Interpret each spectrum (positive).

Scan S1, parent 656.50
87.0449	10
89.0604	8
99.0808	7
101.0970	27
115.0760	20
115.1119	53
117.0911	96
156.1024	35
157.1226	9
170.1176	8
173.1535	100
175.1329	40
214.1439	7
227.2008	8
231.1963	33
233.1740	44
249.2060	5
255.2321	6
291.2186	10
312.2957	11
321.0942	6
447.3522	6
Fragments with one fitting formula: 173.1535 C10H21O2+, 170.1176 C9H16NO2+, 157.1226 C9H17O2+, 156.1024 C8H14NO2+, 117.0911 C6H13O2+, 115.1119 C7H15O+, 99.0808 C6H11O+. RT = 9.9 min

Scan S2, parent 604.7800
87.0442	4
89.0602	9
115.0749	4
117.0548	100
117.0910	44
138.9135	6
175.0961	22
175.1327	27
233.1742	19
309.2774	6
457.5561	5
Fragments with one fitting formula: 117.0910 C6H13O2+, 117.0548 C5H9O3+, 89.0602 C4H9O2+. RT = 9.8 min

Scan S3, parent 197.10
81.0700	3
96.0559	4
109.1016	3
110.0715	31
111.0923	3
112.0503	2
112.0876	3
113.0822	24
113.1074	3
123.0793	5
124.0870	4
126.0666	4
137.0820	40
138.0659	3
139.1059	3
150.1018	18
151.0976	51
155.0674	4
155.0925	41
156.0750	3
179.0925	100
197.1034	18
Fragments with one fitting formula: 155.0925 C6H11N4O+, 113.0822 C4H9N4+. RT = 11.5 min

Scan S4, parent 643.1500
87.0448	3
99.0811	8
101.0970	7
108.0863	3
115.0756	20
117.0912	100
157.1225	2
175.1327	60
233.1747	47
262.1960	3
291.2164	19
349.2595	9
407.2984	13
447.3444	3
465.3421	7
Fragments with one fitting formula: 117.0912 C6H13O2+, 115.0756 C6H11O2+. RT = 11.2 min

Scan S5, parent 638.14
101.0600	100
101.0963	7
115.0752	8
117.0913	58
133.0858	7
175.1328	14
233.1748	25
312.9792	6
Fragments with one fitting formula: 117.0913 C6H13O2+, 115.0752 C6H11O2+, 101.0963 C6H13O+, 101.0600 C5H9O2+. RT = 11.3 min

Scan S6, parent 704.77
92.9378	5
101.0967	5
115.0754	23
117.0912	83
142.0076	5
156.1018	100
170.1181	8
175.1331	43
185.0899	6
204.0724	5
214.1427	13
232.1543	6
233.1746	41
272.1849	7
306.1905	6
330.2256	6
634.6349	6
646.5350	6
Fragments with one fitting formula: 170.1181 C9H16NO2+, 156.1018 C8H14NO2+, 117.0912 C6H13O2+, 115.0754 C6H11O2+, 101.0967 C6H13O+. RT = 10.4 min

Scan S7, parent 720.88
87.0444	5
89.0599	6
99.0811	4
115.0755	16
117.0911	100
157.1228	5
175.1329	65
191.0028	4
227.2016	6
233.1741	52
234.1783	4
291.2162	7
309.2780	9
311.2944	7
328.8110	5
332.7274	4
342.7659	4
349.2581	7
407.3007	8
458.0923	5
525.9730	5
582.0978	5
Fragments with one fitting formula: 157.1228 C9H17O2+, 117.0911 C6H13O2+, 115.0755 C6H11O2+, 89.0599 C4H9O2+. RT = 10.2 min

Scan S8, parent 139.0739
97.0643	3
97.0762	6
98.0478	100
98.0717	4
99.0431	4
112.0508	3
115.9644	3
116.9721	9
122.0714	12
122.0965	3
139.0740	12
Fragments with one fitting formula: 122.0714 C6H8N3+, 97.0762 C5H9N2+. RT = 11.6 min

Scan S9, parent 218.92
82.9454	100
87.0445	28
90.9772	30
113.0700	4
Reads as inorganic or metal-containing ion. Confidence 0.65. RT = 11.9 min

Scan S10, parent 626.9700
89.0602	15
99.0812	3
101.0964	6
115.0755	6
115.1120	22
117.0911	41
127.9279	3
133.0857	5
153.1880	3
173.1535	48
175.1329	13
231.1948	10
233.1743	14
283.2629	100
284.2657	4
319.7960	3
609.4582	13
Fragments with one fitting formula: 173.1535 C10H21O2+, 117.0911 C6H13O2+, 115.1120 C7H15O+, 115.0755 C6H11O2+, 101.0964 C6H13O+, 89.0602 C4H9O2+. RT = 9.6 min

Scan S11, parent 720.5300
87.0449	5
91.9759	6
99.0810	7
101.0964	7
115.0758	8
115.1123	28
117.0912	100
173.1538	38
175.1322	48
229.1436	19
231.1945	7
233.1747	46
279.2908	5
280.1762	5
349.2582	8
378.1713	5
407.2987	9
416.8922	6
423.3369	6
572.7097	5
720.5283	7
Fragments with one fitting formula: 173.1538 C10H21O2+, 117.0912 C6H13O2+, 115.1123 C7H15O+, 115.0758 C6H11O2+, 101.0964 C6H13O+, 99.0810 C6H11O+. RT = 9.9 min

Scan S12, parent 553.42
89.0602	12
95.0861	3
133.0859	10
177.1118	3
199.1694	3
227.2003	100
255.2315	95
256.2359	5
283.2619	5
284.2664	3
Fragments with one fitting formula: 89.0602 C4H9O2+. RT = 9.5 min

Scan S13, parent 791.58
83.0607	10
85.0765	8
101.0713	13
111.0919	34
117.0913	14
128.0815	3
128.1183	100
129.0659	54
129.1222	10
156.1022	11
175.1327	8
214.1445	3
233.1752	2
Fragments with one fitting formula: 156.1022 C8H14NO2+, 129.0659 C5H9N2O2+, 128.1183 C6H14N3+, 117.0913 C6H13O2+, 111.0919 C6H11N2+, 101.0713 C4H9N2O+, 85.0765 C4H9N2+, 83.0607 C4H7N2+. RT = 10.9 min

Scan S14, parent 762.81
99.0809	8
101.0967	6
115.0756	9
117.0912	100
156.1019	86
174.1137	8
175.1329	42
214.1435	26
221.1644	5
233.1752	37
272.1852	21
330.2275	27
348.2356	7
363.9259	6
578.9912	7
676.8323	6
Fragments with one fitting formula: 156.1019 C8H14NO2+, 117.0912 C6H13O2+, 115.0756 C6H11O2+, 101.0967 C6H13O+, 99.0809 C6H11O+. RT = 11.3 min

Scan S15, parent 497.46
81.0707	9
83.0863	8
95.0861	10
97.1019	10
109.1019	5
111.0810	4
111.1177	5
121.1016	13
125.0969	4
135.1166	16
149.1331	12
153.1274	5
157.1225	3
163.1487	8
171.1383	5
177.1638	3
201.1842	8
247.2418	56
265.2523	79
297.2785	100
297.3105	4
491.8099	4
Fragments with one fitting formula: 163.1487 C12H19+, 149.1331 C11H17+, 135.1166 C10H15+, 121.1016 C9H13+, 95.0861 C7H11+. RT = 11.4 min

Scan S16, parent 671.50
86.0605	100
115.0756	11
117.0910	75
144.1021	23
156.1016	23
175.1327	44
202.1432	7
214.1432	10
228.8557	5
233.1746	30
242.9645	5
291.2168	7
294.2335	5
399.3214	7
Fragments with one fitting formula: 156.1016 C8H14NO2+, 144.1021 C7H14NO2+, 117.0910 C6H13O2+, 115.0756 C6H11O2+, 86.0605 C4H8NO+. RT = 11.2 min

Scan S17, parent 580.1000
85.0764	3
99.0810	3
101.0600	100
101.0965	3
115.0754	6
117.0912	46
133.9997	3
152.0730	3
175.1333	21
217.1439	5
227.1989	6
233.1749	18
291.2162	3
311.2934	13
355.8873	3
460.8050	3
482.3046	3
Fragments with one fitting formula: 117.0912 C6H13O2+, 115.0754 C6H11O2+, 101.0600 C5H9O2+. RT = 10.2 min

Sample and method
Organism: Homo sapiens
Instrument: Q Exactive
Material: feces
Method: Q Exactive
Title: AMG SeedGrant
